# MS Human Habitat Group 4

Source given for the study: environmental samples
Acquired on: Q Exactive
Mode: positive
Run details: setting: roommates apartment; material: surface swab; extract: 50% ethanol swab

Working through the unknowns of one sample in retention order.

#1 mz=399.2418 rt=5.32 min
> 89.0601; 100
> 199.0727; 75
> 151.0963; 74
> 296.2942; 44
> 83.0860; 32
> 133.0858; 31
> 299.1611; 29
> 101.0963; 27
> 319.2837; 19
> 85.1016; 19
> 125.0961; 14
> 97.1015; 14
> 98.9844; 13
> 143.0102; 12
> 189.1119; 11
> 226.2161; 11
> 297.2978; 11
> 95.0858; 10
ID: Tentatively 2-[2-(2-dodecoxyethoxy)ethoxy]ethyl hydrogen sulfate, CCCCCCCCCCCCOCCOCCOCCOS(=O)(=O)O or a related isomer (C18H38O7S, [M+H]+). Likely class: Organic sulfuric acids and derivatives.
Candidates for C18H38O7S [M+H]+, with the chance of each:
  2-[2-(2-dodecoxyethoxy)ethoxy]ethyl hydrogen sulfate, CCCCCCCCCCCCOCCOCCOCCOS(=O)(=O)O (0.59)
  other (0.41)
Annotated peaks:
  83.0860: C6H11+
  85.1016: C6H13+
  89.0601: C4H9O2+
  95.0858: C7H11+
  97.1015: C7H13+
  101.0963: C6H13O+
  151.0963: C6H15O4+
  189.1119: C9H17O4+
  319.2837: C18H39O4+ loss of SO3

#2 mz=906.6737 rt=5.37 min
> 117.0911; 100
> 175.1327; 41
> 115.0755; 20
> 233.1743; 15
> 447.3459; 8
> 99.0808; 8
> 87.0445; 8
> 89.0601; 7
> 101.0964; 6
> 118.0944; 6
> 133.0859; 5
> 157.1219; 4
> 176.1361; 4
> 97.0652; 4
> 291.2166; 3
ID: [M+NH4]+ of C45H92O16, probably CC(O)COC(C)COC(C)COC(C)COC(C)COC(C)COC(C)COC(C)COC(C)COC(C)COC(C)COC(C)COC(C)COC(C)COC(C)CO. Likely class: Organooxygen compounds.
Candidates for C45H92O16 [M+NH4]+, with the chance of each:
  CC(O)COC(C)COC(C)COC(C)COC(C)COC(C)COC(C)COC(C)COC(C)COC(C)COC(C)COC(C)COC(C)COC(C)COC(C)CO (0.76)
  other (0.24)
Annotated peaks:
  87.0445: C4H7O2+
  89.0601: C4H9O2+
  99.0808: C6H11O+
  101.0964: C6H13O+
  115.0755: C6H11O2+
  117.0911: C6H13O2+
  175.1327: C9H19O3+
  233.1743: C12H25O4+
  447.3459: C28H47O4+

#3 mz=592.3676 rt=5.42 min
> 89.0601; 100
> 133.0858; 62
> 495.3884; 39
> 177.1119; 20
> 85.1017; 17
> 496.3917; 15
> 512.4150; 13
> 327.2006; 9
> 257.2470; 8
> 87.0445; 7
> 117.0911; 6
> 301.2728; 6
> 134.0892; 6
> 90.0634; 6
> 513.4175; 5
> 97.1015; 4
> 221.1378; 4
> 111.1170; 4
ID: By mass alone: 117.0911 C6H13O2+, 89.0601 C4H9O2+, 87.0445 C4H7O2+, 85.1017 C6H13+. Commonly read as 89.0601 (polyethylene glycol unit), though other structures fit.

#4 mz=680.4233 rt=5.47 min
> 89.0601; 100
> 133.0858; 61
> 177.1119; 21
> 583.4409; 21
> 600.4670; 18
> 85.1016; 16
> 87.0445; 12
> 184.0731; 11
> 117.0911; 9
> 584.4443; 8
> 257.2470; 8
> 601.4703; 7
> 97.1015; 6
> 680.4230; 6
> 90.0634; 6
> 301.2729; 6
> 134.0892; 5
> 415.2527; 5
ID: Tentatively CCCCCCCCCCCCOCCOCCOCCOCCOCCOCCOCCOCCOCCOS(=O)(=O)O or a related isomer (C30H62O13S, [M+NH4]+). Likely class: Organic sulfuric acids and derivatives.
Candidates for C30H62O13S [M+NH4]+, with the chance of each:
  CCCCCCCCCCCCOCCOCCOCCOCCOCCOCCOCCOCCOCCOS(=O)(=O)O (0.52)
  other (0.48)
Annotated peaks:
  85.1016: C6H13+
  87.0445: C4H7O2+
  89.0601: C4H9O2+
  97.1015: C7H13+
  117.0911: C6H13O2+
  177.1119: C8H17O4+
  184.0731: C9H12O4+•
  257.2470: C16H33O2+
  301.2729: C18H37O3+
  415.2527: C18H39O10+
  583.4409: C30H63O10+ loss of H3NO3S
  680.4230: C30H66NO13S+ (precursor)

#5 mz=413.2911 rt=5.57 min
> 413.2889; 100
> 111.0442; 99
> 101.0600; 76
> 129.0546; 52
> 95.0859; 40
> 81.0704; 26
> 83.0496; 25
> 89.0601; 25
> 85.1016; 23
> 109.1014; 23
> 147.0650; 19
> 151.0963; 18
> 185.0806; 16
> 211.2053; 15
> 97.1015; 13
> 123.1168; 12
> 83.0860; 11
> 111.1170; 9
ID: Tentative composition C23H41O6+.
Annotated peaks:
  81.0704: C6H9+
  83.0496: C5H7O+
  83.0860: C6H11+
  85.1016: C6H13+
  95.0859: C7H11+
  97.1015: C7H13+
  101.0600: C5H9O2+
  109.1014: C8H13+
  111.0442: C6H7O2+
  111.1170: C8H15+
  123.1168: C9H15+
  129.0546: C6H9O3+
  147.0650: C6H11O4+
  151.0963: C6H15O4+
  185.0806: C9H13O4+
  211.2053: C14H27O+
  413.2889: C23H41O6+ (precursor)

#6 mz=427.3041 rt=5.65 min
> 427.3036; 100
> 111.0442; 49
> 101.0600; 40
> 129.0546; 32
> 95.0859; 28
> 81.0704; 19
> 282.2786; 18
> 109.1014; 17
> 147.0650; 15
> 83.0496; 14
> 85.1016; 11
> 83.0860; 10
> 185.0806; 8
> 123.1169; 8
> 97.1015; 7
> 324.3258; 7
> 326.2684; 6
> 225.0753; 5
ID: By mass alone: 129.0546 C6H9O3+, 123.1169 C9H15+, 111.0442 C6H7O2+, 109.1014 C8H13+, 101.0600 C5H9O2+, 97.1015 C7H13+, 95.0859 C7H11+, 85.1016 C6H13+, 83.0860 C6H11+, 83.0496 C5H7O+, 81.0704 C6H9+. Tentative formulas, best first: C24H43O6+ (score 0.40, explains 87%).

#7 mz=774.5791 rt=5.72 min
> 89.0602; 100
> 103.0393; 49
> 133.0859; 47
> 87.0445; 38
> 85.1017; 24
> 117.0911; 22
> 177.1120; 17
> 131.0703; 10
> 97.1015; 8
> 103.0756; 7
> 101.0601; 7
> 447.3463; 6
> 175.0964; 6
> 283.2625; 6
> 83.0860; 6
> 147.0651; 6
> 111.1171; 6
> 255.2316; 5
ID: By mass alone: 131.0703 C6H11O3+, 117.0911 C6H13O2+, 111.1171 C8H15+, 103.0756 C5H11O2+, 103.0393 C4H7O3+, 101.0601 C5H9O2+, 97.1015 C7H13+, 89.0602 C4H9O2+, 87.0445 C4H7O2+, 85.1017 C6H13+, 83.0860 C6H11+. Commonly read as 89.0602 (polyethylene glycol unit), though other structures fit.

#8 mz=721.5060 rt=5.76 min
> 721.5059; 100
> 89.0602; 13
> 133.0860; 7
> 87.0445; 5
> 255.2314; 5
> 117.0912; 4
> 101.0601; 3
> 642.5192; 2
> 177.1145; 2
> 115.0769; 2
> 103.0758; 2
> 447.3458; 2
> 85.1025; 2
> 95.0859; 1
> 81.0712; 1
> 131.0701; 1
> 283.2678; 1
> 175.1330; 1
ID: C36H74NaO12+; most likely C36H74O12 as [M+Na]+. No structure assigned. Likely class: Organooxygen compounds. Another ion of the same compound would help confirm this.
Annotated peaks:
  87.0445: C4H7O2+
  89.0602: C4H9O2+
  95.0859: C7H11+
  101.0601: C5H9O2+
  103.0758: C5H11O2+
  117.0912: C6H13O2+
  131.0701: C6H11O3+
  175.1330: C9H19O3+
  255.2314: C16H31O2+
  721.5059: C36H74NaO12+ (precursor)

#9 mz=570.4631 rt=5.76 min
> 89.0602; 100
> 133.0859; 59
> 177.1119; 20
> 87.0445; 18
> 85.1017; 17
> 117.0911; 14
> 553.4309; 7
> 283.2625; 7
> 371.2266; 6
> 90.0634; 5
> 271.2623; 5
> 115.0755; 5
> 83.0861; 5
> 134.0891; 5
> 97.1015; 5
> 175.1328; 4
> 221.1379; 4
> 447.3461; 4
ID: By mass alone: 117.0911 C6H13O2+, 89.0602 C4H9O2+, 87.0445 C4H7O2+, 85.1017 C6H13+. Commonly read as 89.0602 (polyethylene glycol unit), though other structures fit.

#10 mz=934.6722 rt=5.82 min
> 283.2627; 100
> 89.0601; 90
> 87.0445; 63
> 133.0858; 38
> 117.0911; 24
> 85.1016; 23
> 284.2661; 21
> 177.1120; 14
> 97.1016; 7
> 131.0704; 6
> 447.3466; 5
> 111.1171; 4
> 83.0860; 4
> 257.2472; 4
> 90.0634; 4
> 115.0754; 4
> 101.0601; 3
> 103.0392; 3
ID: Tentatively CCCCCCCCCCCCCCCC(=O)OCCOCCOCCOCCOCCOCCOCCOCCOCCOCCOCCOCCOCCOCCOCCO or a related isomer (C46H92O17, [M+NH4]+).
Candidates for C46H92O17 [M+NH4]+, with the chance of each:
  CCCCCCCCCCCCCCCC(=O)OCCOCCOCCOCCOCCOCCOCCOCCOCCOCCOCCOCCOCCOCCOCCO (0.68)
  other (0.32)
Annotated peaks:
  83.0860: C6H11+
  85.1016: C6H13+
  87.0445: C4H7O2+
  89.0601: C4H9O2+
  97.1016: C7H13+
  111.1171: C8H15+
  117.0911: C6H13O2+
  131.0704: C6H11O3+
  177.1120: C8H17O4+
  257.2472: C16H33O2+
  283.2627: C18H35O2+
  447.3466: C28H47O4+

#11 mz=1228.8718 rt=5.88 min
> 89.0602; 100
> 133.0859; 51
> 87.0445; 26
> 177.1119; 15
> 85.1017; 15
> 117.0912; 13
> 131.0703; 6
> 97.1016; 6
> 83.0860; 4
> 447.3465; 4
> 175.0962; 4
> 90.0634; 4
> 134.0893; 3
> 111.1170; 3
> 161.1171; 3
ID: C60H126NO23+; most likely C60H122O23 as [M+NH4]+. No structure assigned.
Candidates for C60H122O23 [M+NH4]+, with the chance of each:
  CCCCCCCCCCCCCCCCOCCOCCOCCOCCOCCOCCOCCOCCOCCOCCOCCOCCOCCOCCOCCOCCOCCOCCOCCOCCOCCOCCO (0.34)
  CCCCCCCCCCCCCCC(C)OCCOCCOCCOCCOCCOCCOCCOCCOCCOCCOCCOCCOCCOCCOCCOCCOCCOCCOCCOCCOCCOCCO (in silico) (0.03)
  other (0.63)
Annotated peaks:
  83.0860: C6H11+
  85.1017: C6H13+
  87.0445: C4H7O2+
  89.0602: C4H9O2+
  97.1016: C7H13+
  117.0912: C6H13O2+
  131.0703: C6H11O3+
  177.1119: C8H17O4+
  447.3465: C28H47O4+

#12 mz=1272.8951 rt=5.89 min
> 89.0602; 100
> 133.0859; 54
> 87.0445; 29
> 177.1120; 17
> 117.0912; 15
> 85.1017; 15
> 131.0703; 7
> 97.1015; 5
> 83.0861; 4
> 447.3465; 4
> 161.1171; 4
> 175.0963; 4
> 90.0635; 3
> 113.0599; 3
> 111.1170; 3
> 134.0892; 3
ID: Tentatively CCCCCCCCCCCCCCCCOCCOCCOCCOCCOCCOCCOCCOCCOCCOCCOCCOCCOCCOCCOCCOCCOCCOCCOCCOCCOCCOCCOCCO or a related isomer (C62H126O24, [M+NH4]+).
Candidates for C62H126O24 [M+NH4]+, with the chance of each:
  CCCCCCCCCCCCCCCCOCCOCCOCCOCCOCCOCCOCCOCCOCCOCCOCCOCCOCCOCCOCCOCCOCCOCCOCCOCCOCCOCCOCCO (0.34)
  other (0.66)
Annotated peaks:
  83.0861: C6H11+
  85.1017: C6H13+
  87.0445: C4H7O2+
  89.0602: C4H9O2+
  97.1015: C7H13+
  117.0912: C6H13O2+
  131.0703: C6H11O3+
  177.1120: C8H17O4+

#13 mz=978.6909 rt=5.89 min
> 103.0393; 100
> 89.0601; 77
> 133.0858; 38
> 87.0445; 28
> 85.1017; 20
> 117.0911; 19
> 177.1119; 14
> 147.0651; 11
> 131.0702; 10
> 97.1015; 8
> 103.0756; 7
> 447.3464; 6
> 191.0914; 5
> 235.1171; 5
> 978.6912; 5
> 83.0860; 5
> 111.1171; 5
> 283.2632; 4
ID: By mass alone: 131.0702 C6H11O3+, 117.0911 C6H13O2+, 103.0756 C5H11O2+, 103.0393 C4H7O3+, 97.1015 C7H13+, 89.0601 C4H9O2+, 87.0445 C4H7O2+, 85.1017 C6H13+. Commonly read as 89.0601 (polyethylene glycol unit), though other structures fit.

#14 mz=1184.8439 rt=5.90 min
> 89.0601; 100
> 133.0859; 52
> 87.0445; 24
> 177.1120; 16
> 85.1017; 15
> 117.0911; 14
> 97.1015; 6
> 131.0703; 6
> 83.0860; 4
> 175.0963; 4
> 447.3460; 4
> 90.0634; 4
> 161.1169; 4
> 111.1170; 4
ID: C58H122NO22+; most likely C58H118O22 as [M+NH4]+. No structure assigned.
Candidates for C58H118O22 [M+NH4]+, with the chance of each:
  CCCCCCCCCCCCCCCCOCCOCCOCCOCCOCCOCCOCCOCCOCCOCCOCCOCCOCCOCCOCCOCCOCCOCCOCCOCCOCCO (0.21)
  other (0.79)
Annotated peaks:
  83.0860: C6H11+
  85.1017: C6H13+
  87.0445: C4H7O2+
  89.0601: C4H9O2+
  97.1015: C7H13+
  117.0911: C6H13O2+
  131.0703: C6H11O3+
  177.1120: C8H17O4+

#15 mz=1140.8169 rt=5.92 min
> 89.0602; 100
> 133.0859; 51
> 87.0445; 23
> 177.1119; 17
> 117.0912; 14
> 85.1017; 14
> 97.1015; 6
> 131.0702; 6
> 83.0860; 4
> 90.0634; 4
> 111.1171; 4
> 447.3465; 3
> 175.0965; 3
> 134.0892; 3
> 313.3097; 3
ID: Tentatively Polyethylene glycol cetyl ether, CCCCCCCCCCCCCCCCOCCOCCOCCOCCOCCOCCOCCOCCOCCOCCOCCOCCOCCOCCOCCOCCOCCOCCOCCOCCO or a related isomer (C56H114O21, [M+NH4]+).
Candidates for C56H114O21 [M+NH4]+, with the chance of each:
  Polyethylene glycol cetyl ether, CCCCCCCCCCCCCCCCOCCOCCOCCOCCOCCOCCOCCOCCOCCOCCOCCOCCOCCOCCOCCOCCOCCOCCOCCOCCO (0.37)
  other (0.63)
Annotated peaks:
  85.1017: C6H13+
  87.0445: C4H7O2+
  89.0602: C4H9O2+
  97.1015: C7H13+
  117.0912: C6H13O2+
  131.0702: C6H11O3+
  177.1119: C8H17O4+

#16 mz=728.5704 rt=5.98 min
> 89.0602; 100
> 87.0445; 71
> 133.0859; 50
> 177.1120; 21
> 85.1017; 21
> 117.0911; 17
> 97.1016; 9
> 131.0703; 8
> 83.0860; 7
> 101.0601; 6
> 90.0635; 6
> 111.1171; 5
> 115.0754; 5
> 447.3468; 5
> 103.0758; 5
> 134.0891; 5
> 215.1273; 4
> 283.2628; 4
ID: By mass alone: 131.0703 C6H11O3+, 117.0911 C6H13O2+, 111.1171 C8H15+, 101.0601 C5H9O2+, 97.1016 C7H13+, 89.0602 C4H9O2+, 87.0445 C4H7O2+, 85.1017 C6H13+, 83.0860 C6H11+. Commonly read as 89.0602 (polyethylene glycol unit), though other structures fit.

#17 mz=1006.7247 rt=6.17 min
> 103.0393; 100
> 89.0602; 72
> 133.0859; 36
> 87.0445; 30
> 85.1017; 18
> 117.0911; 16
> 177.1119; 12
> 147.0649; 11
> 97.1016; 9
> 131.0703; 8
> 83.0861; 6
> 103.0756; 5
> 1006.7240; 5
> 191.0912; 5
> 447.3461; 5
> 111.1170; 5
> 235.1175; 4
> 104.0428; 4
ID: C50H104NO18+; most likely C50H100O18 as [M+NH4]+. No structure assigned.
Candidates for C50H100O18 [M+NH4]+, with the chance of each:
  CCCCCCCCCCCCCCCCCCOCCOCCOCCOCCOCCOCCOCCOCCOCCOCCOCCOCCOCCOCCOCCOCC(=O)O (in silico) (0.13)
  other (0.87)
Annotated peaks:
  83.0861: C6H11+
  85.1017: C6H13+
  87.0445: C4H7O2+
  89.0602: C4H9O2+
  97.1016: C7H13+
  103.0393: C4H7O3+
  103.0756: C5H11O2+
  111.1170: C8H15+
  117.0911: C6H13O2+
  131.0703: C6H11O3+
  147.0649: C6H11O4+
  177.1119: C8H17O4+
  191.0912: C8H15O5+
  235.1175: C10H19O6+
  447.3461: C28H47O4+
  1006.7240: C50H104NO18+ (precursor)

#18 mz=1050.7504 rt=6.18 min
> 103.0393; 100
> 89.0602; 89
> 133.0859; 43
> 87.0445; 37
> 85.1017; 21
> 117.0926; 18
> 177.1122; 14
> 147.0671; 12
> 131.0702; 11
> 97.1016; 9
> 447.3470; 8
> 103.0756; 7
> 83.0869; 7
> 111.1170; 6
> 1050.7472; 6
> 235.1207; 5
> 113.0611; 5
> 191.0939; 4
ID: By mass alone: 111.1170 C8H15+, 103.0756 C5H11O2+, 103.0393 C4H7O3+, 97.1016 C7H13+, 89.0602 C4H9O2+, 87.0445 C4H7O2+, 85.1017 C6H13+. Commonly read as 89.0602 (polyethylene glycol unit), though other structures fit.

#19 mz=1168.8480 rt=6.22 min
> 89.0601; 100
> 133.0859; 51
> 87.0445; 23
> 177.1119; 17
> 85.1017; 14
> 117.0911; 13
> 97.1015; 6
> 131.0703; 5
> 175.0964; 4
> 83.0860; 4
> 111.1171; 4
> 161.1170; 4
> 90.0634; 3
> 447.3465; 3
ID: Tentatively CCCCCCCCCCCCCCCCCCOCCOCCOCCOCCOCCOCCOCCOCCOCCOCCOCCOCCOCCOCCOCCOCCOCCOCCOCCOCCO or a related isomer (C58H118O21, [M+NH4]+).
Candidates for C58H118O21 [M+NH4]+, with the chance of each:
  CCCCCCCCCCCCCCCCCCOCCOCCOCCOCCOCCOCCOCCOCCOCCOCCOCCOCCOCCOCCOCCOCCOCCOCCOCCOCCO (0.53)
  other (0.47)
Annotated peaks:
  83.0860: C6H11+
  85.1017: C6H13+
  87.0445: C4H7O2+
  89.0601: C4H9O2+
  97.1015: C7H13+
  117.0911: C6H13O2+
  131.0703: C6H11O3+
  175.0964: C8H15O4+
  177.1119: C8H17O4+

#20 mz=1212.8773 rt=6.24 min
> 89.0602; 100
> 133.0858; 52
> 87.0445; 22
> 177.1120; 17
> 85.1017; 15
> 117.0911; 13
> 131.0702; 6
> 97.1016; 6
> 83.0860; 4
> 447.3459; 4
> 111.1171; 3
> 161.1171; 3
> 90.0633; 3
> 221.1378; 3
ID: C60H126NO22+; most likely C60H122O22 as [M+NH4]+. No structure assigned.
Candidates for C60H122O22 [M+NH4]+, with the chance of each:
  CCCCCCCCCCCCCCCCCCOCCOCCOCCOCCOCCOCCOCCOCCOCCOCCOCCOCCOCCOCCOCCOCCOCCOCCOCCOCCOCCO (0.42)
  other (0.58)
Annotated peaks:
  83.0860: C6H11+
  85.1017: C6H13+
  87.0445: C4H7O2+
  89.0602: C4H9O2+
  97.1016: C7H13+
  117.0911: C6H13O2+
  131.0702: C6H11O3+
  177.1120: C8H17O4+

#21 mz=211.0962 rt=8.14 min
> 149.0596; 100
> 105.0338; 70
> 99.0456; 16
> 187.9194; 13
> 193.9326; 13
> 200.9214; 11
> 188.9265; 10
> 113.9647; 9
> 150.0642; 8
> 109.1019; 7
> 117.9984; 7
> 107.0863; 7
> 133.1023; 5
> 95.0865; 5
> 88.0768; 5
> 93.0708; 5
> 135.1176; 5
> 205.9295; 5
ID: [M+H]+ of C11H14O4; best candidate, uncertain: 2-(2-Hydroxyethoxy)ethyl benzoate, O=C(OCCOCCO)c1ccccc1. Likely class: Benzene and substituted derivatives. A better scan would help confirm this.
Candidates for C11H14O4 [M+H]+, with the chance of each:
  2-(2-Hydroxyethoxy)ethyl benzoate, O=C(OCCOCCO)c1ccccc1 (0.70)
  other (0.30)
Annotated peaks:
  93.0708: C7H9+
  95.0865: C7H11+
  105.0338: C7H5O+
  107.0863: C8H11+
  109.1019: C8H13+
  149.0596: C9H9O2+ loss of C2H6O2

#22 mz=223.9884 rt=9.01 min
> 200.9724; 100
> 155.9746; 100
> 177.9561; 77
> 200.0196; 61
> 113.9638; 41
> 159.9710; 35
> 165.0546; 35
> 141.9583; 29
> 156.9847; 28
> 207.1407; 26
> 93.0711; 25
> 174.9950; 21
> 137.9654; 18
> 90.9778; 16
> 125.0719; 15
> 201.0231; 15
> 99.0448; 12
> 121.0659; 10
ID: Reads as inorganic or metal-containing ion.
